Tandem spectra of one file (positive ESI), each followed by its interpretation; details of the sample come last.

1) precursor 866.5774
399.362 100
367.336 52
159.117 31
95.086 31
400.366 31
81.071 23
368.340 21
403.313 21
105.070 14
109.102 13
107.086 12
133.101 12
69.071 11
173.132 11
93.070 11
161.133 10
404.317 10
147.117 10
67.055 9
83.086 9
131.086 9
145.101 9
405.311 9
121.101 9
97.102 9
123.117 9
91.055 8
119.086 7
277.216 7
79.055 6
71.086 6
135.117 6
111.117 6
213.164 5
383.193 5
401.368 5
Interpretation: By mass alone: 161.133 C12H17+, 135.117 C10H15+, 133.101 C10H13+, 123.117 C9H15+, 121.101 C9H13+, 119.086 C9H11+, 111.117 C8H15+, 109.102 C8H13+, 107.086 C8H11+, 105.070 C8H9+, 97.102 C7H13+, 95.086 C7H11+, 93.070 C7H9+, 91.055 C7H7+, 83.086 C6H11+, 81.071 C6H9+, 79.055 C6H7+, 71.086 C5H11+, 69.071 C5H9+, 67.055 C5H7+. Eluted at 15.5 min.

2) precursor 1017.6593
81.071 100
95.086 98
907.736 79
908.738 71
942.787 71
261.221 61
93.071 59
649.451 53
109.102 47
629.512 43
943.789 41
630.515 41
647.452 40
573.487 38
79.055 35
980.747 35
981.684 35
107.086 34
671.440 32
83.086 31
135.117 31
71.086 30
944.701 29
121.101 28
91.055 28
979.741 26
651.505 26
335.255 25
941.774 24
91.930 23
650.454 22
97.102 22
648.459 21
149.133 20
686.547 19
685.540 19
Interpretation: Mass differences fit HCl to 981.684. By mass alone: 149.133 C11H17+, 121.101 C9H13+, 109.102 C8H13+, 107.086 C8H11+, 97.102 C7H13+, 95.086 C7H11+, 93.071 C7H9+, 91.055 C7H7+, 83.086 C6H11+, 81.071 C6H9+, 79.055 C6H7+, 71.086 C5H11+. Eluted at 15.5 min.

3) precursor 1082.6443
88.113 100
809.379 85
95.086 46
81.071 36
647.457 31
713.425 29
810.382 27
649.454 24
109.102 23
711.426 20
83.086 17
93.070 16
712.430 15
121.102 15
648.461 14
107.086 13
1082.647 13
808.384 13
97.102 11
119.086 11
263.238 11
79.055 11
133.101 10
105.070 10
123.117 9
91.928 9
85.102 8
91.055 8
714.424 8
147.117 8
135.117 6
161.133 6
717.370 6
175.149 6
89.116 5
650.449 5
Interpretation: By mass alone: 161.133 C12H17+, 147.117 C11H15+, 135.117 C10H15+, 133.101 C10H13+, 123.117 C9H15+, 121.102 C9H13+, 119.086 C9H11+, 109.102 C8H13+, 107.086 C8H11+, 105.070 C8H9+, 97.102 C7H13+, 95.086 C7H11+, 93.070 C7H9+, 91.055 C7H7+, 88.113 C5H14N+, 85.102 C6H13+, 83.086 C6H11+, 81.071 C6H9+, 79.055 C6H7+. Eluted at 15.5 min.

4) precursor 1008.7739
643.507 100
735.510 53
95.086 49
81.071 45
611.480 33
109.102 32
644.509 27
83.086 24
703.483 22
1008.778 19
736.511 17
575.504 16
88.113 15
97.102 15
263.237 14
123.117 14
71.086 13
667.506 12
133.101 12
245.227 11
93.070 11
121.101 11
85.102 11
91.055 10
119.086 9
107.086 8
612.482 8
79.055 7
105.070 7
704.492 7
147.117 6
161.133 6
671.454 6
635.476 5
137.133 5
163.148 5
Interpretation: By mass alone: 137.133 C10H17+, 133.101 C10H13+, 123.117 C9H15+, 121.101 C9H13+, 119.086 C9H11+, 109.102 C8H13+, 107.086 C8H11+, 105.070 C8H9+, 97.102 C7H13+, 95.086 C7H11+, 93.070 C7H9+, 91.055 C7H7+, 88.113 C5H14N+, 85.102 C6H13+, 83.086 C6H11+, 81.071 C6H9+, 79.055 C6H7+, 71.086 C5H11+. Eluted at 15.5 min.

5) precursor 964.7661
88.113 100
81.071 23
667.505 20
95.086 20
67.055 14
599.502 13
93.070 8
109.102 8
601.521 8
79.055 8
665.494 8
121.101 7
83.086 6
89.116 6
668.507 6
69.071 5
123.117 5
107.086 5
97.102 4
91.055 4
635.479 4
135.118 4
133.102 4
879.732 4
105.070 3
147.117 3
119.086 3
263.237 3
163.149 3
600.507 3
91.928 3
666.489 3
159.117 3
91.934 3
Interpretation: By mass alone: 121.101 C9H13+, 109.102 C8H13+, 95.086 C7H11+, 93.070 C7H9+, 88.113 C5H14N+, 83.086 C6H11+, 81.071 C6H9+, 79.055 C6H7+, 69.071 C5H9+, 67.055 C5H7+. Eluted at 15.5 min.

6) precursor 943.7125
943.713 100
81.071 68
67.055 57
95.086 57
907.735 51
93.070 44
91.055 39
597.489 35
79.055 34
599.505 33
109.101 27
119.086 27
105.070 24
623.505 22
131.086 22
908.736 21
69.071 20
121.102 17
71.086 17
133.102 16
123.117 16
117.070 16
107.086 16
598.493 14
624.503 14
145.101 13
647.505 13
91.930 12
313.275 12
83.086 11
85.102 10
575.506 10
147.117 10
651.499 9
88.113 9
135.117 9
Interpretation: Mass differences fit HCl to 907.735. By mass alone: 147.117 C11H15+, 145.101 C11H13+, 135.117 C10H15+, 133.102 C10H13+, 131.086 C10H11+, 123.117 C9H15+, 121.102 C9H13+, 119.086 C9H11+, 117.070 C9H9+, 109.101 C8H13+, 107.086 C8H11+, 105.070 C8H9+, 95.086 C7H11+, 93.070 C7H9+, 91.055 C7H7+, 88.113 C5H14N+, 85.102 C6H13+, 83.086 C6H11+, 81.071 C6H9+, 79.055 C6H7+, 71.086 C5H11+, 69.071 C5H9+, 67.055 C5H7+. Eluted at 15.5 min.

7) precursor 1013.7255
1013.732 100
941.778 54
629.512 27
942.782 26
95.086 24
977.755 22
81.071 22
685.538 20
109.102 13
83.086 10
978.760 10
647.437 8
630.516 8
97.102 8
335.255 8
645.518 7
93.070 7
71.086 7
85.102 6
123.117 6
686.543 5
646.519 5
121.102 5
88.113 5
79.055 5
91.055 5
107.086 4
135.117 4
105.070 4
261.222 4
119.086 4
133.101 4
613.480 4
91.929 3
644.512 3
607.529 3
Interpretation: Mass differences fit HCl to 977.755. By mass alone: 135.117 C10H15+, 123.117 C9H15+, 121.102 C9H13+, 119.086 C9H11+, 109.102 C8H13+, 107.086 C8H11+, 105.070 C8H9+, 97.102 C7H13+, 95.086 C7H11+, 93.070 C7H9+, 91.055 C7H7+, 88.113 C5H14N+, 85.102 C6H13+, 83.086 C6H11+, 81.071 C6H9+, 79.055 C6H7+, 71.086 C5H11+. Eluted at 15.5 min.

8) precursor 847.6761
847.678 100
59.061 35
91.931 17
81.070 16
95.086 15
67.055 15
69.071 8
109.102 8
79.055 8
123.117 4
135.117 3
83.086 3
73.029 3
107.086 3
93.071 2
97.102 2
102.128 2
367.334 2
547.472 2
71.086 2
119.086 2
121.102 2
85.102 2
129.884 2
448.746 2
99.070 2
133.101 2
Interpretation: Best ion formula, uncertain: C53H92NaO6+. Eluted at 15.5 min.
Peak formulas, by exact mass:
m/z 67.055 C5H7+
m/z 69.071 C5H9+
m/z 71.086 C5H11+
m/z 73.029 C3H5O2+
m/z 79.055 C6H7+
m/z 81.070 C6H9+
m/z 83.086 C6H11+
m/z 85.102 C6H13+
m/z 93.071 C7H9+
m/z 95.086 C7H11+
m/z 97.102 C7H13+
m/z 107.086 C8H11+
m/z 109.102 C8H13+
m/z 119.086 C9H11+
m/z 121.102 C9H13+
m/z 123.117 C9H15+
m/z 133.101 C10H13+
m/z 135.117 C10H15+
m/z 847.678 C53H92NaO6+ (precursor)

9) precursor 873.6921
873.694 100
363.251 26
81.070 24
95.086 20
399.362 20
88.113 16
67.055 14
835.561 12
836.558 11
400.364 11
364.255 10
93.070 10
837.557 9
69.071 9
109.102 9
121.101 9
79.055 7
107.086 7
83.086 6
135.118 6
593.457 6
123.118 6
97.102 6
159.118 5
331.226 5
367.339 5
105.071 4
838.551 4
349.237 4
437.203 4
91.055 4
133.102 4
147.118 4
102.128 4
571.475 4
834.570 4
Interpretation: Best ion formula, uncertain: C55H94NaO6+. Eluted at 15.5 min.
Peak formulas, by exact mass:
m/z 67.055 C5H7+
m/z 69.071 C5H9+
m/z 79.055 C6H7+
m/z 81.070 C6H9+
m/z 83.086 C6H11+
m/z 91.055 C7H7+
m/z 93.070 C7H9+
m/z 95.086 C7H11+
m/z 97.102 C7H13+
m/z 105.071 C8H9+
m/z 107.086 C8H11+
m/z 109.102 C8H13+
m/z 121.101 C9H13+
m/z 123.118 C9H15+
m/z 133.102 C10H13+
m/z 135.118 C10H15+
m/z 147.118 C11H15+
m/z 159.118 C12H15+
m/z 363.251 C20H36NaO4+
m/z 367.339 C27H43+
m/z 873.694 C55H94NaO6+ (precursor)

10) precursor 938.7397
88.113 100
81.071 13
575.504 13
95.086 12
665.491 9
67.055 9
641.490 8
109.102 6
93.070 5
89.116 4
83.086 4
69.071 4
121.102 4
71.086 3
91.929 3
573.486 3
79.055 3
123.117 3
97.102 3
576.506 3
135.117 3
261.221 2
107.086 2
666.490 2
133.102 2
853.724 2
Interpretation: Best ion formula, uncertain: C58H100NO8+. Another ion of the same compound would help confirm this. Eluted at 15.5 min.
Peak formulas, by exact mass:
m/z 67.055 C5H7+
m/z 81.071 C6H9+
m/z 83.086 C6H11+
m/z 88.113 C5H14N+
m/z 93.070 C7H9+
m/z 95.086 C7H11+
m/z 109.102 C8H13+
m/z 575.504 C37H67O4+

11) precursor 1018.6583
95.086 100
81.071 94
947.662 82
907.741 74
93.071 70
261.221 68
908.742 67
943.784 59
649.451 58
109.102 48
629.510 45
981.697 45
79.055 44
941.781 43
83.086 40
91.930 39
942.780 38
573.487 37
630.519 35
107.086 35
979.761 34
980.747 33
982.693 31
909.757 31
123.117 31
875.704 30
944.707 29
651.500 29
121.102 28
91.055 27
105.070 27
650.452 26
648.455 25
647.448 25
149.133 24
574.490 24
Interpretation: By mass alone: 121.102 C9H13+, 109.102 C8H13+, 107.086 C8H11+, 105.070 C8H9+, 95.086 C7H11+, 93.071 C7H9+, 91.055 C7H7+, 83.086 C6H11+, 81.071 C6H9+, 79.055 C6H7+. Eluted at 15.5 min.

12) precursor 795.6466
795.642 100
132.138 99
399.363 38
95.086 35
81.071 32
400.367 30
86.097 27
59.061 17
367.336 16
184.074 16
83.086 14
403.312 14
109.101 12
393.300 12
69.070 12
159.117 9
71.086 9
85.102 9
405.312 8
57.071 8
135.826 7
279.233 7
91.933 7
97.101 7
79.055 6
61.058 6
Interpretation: By mass alone: 132.138 C7H18NO+, 109.101 C8H13+, 97.101 C7H13+, 95.086 C7H11+, 86.097 C5H12N+, 85.102 C6H13+, 83.086 C6H11+, 81.071 C6H9+, 79.055 C6H7+, 71.086 C5H11+, 69.070 C5H9+, 59.061 C2H7N2+, 57.071 C4H9+. Eluted at 15.5 min.

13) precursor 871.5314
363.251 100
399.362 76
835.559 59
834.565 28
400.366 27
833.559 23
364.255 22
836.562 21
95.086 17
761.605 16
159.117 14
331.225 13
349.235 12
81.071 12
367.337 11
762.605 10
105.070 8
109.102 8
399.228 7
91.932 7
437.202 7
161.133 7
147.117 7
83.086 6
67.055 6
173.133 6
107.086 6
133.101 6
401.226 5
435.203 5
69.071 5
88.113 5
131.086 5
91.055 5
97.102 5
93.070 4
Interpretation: Mass differences fit HCl to 835.559. By mass alone: 133.101 C10H13+, 109.102 C8H13+, 107.086 C8H11+, 105.070 C8H9+, 95.086 C7H11+, 83.086 C6H11+, 81.071 C6H9+, 69.071 C5H9+, 67.055 C5H7+. Eluted at 15.5 min.

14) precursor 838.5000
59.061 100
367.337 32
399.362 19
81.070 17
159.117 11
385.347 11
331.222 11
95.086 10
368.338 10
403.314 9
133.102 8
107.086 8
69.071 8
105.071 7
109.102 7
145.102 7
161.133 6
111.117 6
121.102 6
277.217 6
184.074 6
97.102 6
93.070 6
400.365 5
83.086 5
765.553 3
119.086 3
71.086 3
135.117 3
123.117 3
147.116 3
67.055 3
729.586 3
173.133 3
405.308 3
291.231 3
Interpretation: By mass alone: 145.102 C11H13+, 133.102 C10H13+, 121.102 C9H13+, 111.117 C8H15+, 109.102 C8H13+, 107.086 C8H11+, 105.071 C8H9+, 97.102 C7H13+, 95.086 C7H11+, 93.070 C7H9+, 83.086 C6H11+, 81.070 C6H9+, 69.071 C5H9+, 59.061 C2H7N2+. Eluted at 15.5 min.

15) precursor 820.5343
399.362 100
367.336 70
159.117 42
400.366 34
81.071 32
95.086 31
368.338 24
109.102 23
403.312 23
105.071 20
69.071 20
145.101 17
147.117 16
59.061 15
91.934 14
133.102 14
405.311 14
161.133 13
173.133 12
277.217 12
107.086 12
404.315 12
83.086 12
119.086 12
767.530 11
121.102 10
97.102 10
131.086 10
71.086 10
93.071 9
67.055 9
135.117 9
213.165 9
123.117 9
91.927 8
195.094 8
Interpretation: By mass alone: 161.133 C12H17+, 147.117 C11H15+, 135.117 C10H15+, 133.102 C10H13+, 131.086 C10H11+, 123.117 C9H15+, 121.102 C9H13+, 119.086 C9H11+, 109.102 C8H13+, 107.086 C8H11+, 105.071 C8H9+, 97.102 C7H13+, 95.086 C7H11+, 93.071 C7H9+, 83.086 C6H11+, 81.071 C6H9+, 71.086 C5H11+, 69.071 C5H9+, 67.055 C5H7+, 59.061 C2H7N2+. Eluted at 15.6 min.

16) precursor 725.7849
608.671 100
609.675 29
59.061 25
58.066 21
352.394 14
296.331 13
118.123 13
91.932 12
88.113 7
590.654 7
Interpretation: By mass alone: 118.123 C6H16NO+, 88.113 C5H14N+, 59.061 C2H7N2+, 58.066 C3H8N+. Eluted at 15.4 min.

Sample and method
Sample origin: Homo sapiens
Acquired on: Q-Exactive
Preparation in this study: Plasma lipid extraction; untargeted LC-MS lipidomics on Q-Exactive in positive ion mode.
Material: plasma
Clinical group: early-stage lung cancer
Method: positive mode LC-MS, Q-Exactive
Title: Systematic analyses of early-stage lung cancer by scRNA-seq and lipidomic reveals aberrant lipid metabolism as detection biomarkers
